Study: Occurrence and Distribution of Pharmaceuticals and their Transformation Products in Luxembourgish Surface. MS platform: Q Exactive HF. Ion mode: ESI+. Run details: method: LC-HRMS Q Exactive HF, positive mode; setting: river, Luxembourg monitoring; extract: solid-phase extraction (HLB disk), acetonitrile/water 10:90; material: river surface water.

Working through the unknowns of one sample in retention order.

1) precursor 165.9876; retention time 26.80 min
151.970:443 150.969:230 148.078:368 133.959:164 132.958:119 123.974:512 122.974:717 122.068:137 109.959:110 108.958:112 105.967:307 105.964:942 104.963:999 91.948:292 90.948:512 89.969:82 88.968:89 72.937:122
Reads as inorganic or metal-containing ion. (p = 0.80)

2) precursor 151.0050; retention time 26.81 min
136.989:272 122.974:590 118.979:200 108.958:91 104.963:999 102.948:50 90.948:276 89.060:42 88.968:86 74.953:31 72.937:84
Reads as inorganic or metal-containing ion. (p = 0.80)

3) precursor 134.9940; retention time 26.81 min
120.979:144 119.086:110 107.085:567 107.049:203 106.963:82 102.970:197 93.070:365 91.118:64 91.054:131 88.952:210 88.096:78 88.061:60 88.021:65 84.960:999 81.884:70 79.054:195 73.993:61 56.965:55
Losses from the precursor: C2H6O to 88.952. Formula: undetermined. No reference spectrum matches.

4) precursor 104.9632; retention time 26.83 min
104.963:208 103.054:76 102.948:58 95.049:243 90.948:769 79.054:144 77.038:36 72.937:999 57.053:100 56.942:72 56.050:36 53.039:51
Probably not a sample metabolite as such: iron adduct ion, FeCH5O2+. (p = 0.97)

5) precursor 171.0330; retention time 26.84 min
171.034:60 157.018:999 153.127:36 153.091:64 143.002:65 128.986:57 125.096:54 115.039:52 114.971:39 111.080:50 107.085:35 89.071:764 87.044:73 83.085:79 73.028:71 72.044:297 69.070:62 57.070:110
Probably not a sample metabolite as such: calcium adduct ion, CaC6H11O3+. (p = 0.57)

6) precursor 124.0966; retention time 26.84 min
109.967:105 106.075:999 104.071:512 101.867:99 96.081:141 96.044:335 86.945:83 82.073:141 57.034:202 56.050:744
Formula: undetermined. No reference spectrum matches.

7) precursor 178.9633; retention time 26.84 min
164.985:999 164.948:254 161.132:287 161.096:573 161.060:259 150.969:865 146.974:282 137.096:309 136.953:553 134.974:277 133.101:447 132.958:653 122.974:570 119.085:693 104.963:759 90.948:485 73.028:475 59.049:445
Probably not a sample metabolite as such: iron adduct ion, FeC3H7O5+. (p = 0.97)

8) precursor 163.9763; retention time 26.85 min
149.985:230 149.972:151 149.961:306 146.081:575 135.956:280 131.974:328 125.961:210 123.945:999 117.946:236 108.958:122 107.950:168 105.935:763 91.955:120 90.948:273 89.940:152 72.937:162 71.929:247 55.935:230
Reads as inorganic or metal-containing ion. (p = 0.80)

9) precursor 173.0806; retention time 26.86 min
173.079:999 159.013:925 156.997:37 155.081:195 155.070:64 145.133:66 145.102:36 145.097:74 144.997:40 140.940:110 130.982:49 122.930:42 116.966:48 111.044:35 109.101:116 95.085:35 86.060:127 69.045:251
Tentative composition C8H13O4+.

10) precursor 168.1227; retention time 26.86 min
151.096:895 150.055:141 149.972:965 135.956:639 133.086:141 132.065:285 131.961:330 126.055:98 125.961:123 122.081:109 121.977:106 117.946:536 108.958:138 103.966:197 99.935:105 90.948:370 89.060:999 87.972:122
Tentative composition C6H18NO4+. Some main peaks are unassigned, so the spectrum may be mixed.

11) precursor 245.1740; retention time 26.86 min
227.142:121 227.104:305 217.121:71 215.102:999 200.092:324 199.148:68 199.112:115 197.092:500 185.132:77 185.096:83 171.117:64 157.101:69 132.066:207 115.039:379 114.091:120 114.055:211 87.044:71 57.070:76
Tentative composition C13H25O4+. A better scan would help confirm this.

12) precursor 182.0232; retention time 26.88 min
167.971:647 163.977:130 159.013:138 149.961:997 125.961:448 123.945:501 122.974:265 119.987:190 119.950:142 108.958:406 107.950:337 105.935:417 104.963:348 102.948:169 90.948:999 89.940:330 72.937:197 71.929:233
Reads as inorganic or metal-containing ion. (p = 0.80)

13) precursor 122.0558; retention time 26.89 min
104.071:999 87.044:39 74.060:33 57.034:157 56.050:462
Fragments with one fitting formula: 57.034 C3H5O+, 56.050 C3H6N+. Formula: undetermined. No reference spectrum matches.

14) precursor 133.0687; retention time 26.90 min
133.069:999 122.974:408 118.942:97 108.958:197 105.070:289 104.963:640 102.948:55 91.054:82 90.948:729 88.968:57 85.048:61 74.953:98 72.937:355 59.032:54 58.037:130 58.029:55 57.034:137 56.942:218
Tentative composition C5H10NO3+. What was isolated is the M+1 isotope of that ion.

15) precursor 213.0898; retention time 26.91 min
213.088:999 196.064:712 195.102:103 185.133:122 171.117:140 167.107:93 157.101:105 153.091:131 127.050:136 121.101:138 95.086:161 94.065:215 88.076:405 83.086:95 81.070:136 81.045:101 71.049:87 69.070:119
Losses from the precursor: NH3 to 196.064. Fragments with one fitting formula: 157.101 C12H13+, 121.101 C9H13+, 95.086 C7H11+, 94.065 C6H8N+, 88.076 C4H10NO+, 83.086 C6H11+, 81.070 C6H9+, 81.045 C4H5N2+, 69.070 C5H9+. Ranked ion formulas (unconfirmed): C6H17N2O4S+ 0.23. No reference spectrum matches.
